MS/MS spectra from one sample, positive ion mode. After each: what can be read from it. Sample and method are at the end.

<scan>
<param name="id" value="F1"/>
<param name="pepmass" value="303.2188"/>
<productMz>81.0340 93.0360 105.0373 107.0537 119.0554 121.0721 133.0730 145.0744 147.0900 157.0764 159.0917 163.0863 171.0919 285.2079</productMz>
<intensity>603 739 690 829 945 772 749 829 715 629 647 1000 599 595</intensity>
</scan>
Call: Neutral losses: H2O to 285.2079. Fragments with one fitting formula: 157.0764 C10H9N2+, 81.0340 C5H5O+. Retention 0.0 min.

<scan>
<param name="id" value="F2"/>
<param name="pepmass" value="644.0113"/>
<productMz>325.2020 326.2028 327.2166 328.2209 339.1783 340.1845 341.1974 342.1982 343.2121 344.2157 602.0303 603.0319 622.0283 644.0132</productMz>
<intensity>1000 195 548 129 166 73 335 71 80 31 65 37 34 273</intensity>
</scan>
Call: Likely inorganic or metal-containing ion. This scan alone may not settle the call. Confidence 0.78. Retention 0.1 min.

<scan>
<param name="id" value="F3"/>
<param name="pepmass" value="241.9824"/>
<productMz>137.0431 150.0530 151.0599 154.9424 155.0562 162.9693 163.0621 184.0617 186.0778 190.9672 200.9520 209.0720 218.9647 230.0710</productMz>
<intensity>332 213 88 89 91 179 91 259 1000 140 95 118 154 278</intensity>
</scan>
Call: Likely inorganic or metal-containing ion. This scan alone may not settle the call. Confidence 0.76. Retention 0.2 min.

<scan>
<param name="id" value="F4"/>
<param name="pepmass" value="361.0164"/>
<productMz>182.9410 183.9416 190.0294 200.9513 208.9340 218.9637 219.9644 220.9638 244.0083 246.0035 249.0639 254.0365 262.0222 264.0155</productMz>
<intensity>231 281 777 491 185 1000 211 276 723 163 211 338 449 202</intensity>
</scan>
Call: Likely inorganic or metal-containing ion. This scan alone may not settle the call. Confidence 0.73. Retention 0.2 min.

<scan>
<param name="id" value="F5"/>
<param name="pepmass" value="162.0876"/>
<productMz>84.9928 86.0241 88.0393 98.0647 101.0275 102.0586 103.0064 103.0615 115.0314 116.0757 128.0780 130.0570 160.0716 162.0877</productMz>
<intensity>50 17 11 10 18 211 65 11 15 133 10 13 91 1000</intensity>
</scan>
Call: Fragments with one fitting formula: 88.0393 C3H6NO2+, 86.0241 C3H4NO2+. Retention 0.2 min.

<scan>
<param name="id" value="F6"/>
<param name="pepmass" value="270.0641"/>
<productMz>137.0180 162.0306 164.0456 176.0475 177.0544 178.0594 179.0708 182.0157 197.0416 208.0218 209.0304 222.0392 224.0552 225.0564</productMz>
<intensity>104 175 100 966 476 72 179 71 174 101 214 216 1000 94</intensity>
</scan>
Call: Best ion formula, uncertain: C11H12NO7+. Confidence 0.61. Retention 0.3 min.
Assigned peaks: 162.0306 C9H6O3+•; 176.0475 C10H8O3+•; 177.0544 C10H9O3+; 179.0708 C10H11O3+; 222.0392 C10H8NO5+; 224.0552 C10H10NO5+

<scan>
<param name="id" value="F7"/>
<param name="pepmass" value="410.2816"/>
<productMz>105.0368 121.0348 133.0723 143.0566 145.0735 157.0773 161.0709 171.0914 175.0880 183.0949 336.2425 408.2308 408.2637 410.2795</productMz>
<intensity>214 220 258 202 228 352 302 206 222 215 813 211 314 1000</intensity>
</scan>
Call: No confident match or formula. Retention 0.4 min.

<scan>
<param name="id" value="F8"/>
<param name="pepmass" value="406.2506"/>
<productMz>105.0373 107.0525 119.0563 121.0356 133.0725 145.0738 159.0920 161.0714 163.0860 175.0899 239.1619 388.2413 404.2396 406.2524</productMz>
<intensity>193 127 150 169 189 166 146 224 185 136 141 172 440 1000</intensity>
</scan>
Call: Unassigned. Retention 0.4 min.

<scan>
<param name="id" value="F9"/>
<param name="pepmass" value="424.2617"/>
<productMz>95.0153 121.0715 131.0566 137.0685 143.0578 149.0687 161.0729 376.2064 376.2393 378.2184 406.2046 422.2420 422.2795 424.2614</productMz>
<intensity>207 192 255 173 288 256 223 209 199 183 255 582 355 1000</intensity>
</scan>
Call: Neutral losses: C2H6O to 378.2184. Retention 0.4 min.

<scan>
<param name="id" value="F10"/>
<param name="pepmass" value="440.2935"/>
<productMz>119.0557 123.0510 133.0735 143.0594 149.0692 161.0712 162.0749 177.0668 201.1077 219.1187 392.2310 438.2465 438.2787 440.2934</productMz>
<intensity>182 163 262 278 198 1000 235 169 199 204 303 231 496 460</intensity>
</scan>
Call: No confident match or formula. Retention 0.5 min.

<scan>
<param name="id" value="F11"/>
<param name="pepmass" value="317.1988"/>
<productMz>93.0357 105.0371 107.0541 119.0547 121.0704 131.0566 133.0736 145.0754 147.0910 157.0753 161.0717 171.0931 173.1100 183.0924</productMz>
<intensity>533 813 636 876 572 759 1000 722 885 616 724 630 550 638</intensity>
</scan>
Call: Unknown. Retention 0.5 min.

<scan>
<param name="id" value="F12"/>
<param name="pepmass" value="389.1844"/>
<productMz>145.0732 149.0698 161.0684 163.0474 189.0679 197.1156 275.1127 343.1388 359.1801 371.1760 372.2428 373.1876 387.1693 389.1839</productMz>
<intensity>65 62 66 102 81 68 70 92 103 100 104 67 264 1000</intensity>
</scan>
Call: Not annotated. Retention 0.5 min.

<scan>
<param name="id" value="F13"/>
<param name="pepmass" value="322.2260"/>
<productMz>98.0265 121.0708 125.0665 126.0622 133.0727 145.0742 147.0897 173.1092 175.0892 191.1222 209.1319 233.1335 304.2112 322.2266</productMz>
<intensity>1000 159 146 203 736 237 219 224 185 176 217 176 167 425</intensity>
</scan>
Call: Not annotated. Retention 0.6 min.

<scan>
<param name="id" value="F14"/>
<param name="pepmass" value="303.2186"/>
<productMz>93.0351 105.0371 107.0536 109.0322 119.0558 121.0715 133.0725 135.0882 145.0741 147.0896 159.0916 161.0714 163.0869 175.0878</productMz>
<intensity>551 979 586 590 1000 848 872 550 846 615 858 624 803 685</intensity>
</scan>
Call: Unknown. Retention 0.7 min.

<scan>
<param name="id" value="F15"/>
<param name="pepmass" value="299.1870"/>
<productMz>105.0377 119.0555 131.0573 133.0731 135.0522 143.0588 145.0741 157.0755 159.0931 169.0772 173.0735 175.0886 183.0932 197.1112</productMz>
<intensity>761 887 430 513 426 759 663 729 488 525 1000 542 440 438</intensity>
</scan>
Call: Fragments with one fitting formula: 157.0755 C10H9N2+. Retention 0.9 min.

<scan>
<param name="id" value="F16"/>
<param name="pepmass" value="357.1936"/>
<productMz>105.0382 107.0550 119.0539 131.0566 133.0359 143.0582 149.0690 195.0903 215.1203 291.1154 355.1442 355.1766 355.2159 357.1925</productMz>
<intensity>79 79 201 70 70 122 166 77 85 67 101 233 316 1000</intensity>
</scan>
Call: No annotation. Retention 0.9 min.

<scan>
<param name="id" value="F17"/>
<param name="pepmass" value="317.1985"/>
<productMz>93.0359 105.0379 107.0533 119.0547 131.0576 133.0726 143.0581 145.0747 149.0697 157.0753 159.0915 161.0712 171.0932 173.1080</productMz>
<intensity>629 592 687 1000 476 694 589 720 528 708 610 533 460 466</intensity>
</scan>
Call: No confident match or formula. Retention 1.0 min.

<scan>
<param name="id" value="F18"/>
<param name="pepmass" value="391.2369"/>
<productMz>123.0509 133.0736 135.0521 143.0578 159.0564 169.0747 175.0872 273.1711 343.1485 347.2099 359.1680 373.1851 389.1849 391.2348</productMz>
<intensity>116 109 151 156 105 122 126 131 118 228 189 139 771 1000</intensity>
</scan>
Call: No confident match or formula. Retention 1.3 min.

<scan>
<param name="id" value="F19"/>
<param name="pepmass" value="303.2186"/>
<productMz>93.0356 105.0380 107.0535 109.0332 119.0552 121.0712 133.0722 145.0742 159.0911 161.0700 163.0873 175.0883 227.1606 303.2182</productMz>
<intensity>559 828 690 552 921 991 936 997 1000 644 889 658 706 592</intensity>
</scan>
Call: Unassigned. Retention 1.4 min.

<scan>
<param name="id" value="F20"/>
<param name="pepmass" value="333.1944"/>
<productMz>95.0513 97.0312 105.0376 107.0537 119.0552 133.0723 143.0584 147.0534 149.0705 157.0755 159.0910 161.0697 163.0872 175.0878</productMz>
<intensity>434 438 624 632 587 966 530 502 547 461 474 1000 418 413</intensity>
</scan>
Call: Fragments with one fitting formula: 157.0755 C10H9N2+. Retention 1.5 min.

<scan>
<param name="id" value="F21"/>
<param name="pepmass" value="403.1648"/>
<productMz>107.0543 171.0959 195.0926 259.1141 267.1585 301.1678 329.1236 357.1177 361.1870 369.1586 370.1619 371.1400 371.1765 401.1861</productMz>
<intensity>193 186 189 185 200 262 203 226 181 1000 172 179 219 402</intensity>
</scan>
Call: Not annotated. Retention 1.5 min.

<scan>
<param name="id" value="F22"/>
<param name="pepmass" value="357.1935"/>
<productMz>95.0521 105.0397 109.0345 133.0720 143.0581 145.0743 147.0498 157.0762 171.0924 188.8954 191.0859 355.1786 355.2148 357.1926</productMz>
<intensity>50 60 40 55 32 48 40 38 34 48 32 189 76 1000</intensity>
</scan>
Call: Fragments with one fitting formula: 157.0762 C10H9N2+. Retention 1.5 min.

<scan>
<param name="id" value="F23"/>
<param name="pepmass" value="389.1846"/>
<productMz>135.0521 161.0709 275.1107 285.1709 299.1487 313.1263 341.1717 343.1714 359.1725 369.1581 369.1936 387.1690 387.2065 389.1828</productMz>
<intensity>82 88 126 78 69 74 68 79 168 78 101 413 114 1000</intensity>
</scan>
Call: Neutral losses: CH2O to 359.1725. Retention 1.6 min.

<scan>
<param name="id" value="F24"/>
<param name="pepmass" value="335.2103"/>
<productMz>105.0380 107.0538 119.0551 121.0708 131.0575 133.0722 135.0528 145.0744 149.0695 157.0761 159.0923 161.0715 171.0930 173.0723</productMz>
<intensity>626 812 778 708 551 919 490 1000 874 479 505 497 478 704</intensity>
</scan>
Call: Fragments with one fitting formula: 157.0761 C10H9N2+. Retention 1.6 min.

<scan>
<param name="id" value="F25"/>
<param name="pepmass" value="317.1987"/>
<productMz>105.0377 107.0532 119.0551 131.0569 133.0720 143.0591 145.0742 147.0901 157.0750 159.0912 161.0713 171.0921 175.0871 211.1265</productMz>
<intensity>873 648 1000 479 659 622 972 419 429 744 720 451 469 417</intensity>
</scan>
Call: Unknown. Retention 1.6 min.

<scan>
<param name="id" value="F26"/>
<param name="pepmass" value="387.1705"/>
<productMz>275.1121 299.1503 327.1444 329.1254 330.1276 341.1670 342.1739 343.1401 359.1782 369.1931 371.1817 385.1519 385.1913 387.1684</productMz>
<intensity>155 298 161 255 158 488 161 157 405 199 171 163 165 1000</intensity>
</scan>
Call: Best ion formula, uncertain: C24H23N2O3+. This scan alone may not settle the call. Retention 1.8 min.

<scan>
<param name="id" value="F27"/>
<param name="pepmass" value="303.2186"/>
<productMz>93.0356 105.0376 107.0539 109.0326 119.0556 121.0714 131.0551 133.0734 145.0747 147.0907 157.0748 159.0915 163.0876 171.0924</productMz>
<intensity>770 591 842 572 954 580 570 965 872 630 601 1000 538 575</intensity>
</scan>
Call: No confident match or formula. Retention 1.9 min.

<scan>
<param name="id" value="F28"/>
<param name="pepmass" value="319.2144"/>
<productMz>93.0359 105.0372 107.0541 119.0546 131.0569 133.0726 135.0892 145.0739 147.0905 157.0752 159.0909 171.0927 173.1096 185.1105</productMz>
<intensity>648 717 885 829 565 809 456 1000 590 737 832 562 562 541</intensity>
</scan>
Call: Not annotated. Retention 1.9 min.

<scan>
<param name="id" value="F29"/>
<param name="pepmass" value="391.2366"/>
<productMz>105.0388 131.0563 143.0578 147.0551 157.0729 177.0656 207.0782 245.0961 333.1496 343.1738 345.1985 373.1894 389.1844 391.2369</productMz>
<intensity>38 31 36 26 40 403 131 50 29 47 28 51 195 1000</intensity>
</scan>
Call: Best ion formula, uncertain: C23H32N2NaO2+. Confidence 0.68. Retention 1.9 min.
Assigned peaks: 143.0578 C7H8N2Na+; 147.0551 C8H7N2O+; 157.0729 C8H10N2Na+; 177.0656 C9H9N2O2+; 207.0782 C13H12NaO+; 391.2369 C23H32N2NaO2+ precursor

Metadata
Organism: Sarcophyton trocheliophorum
Mass spectrometer: maXis
Material: soft coral crude extract
Latitude and longitude as deposited: 7.08 N, 134.26 E
Extract: dichloromethane-methanol (1:1)
Method: C18 reverse phase, ESI positive, maXis
Setting: Turtle Cove
Title: Sarcophyton coral samples from Palau
Tags: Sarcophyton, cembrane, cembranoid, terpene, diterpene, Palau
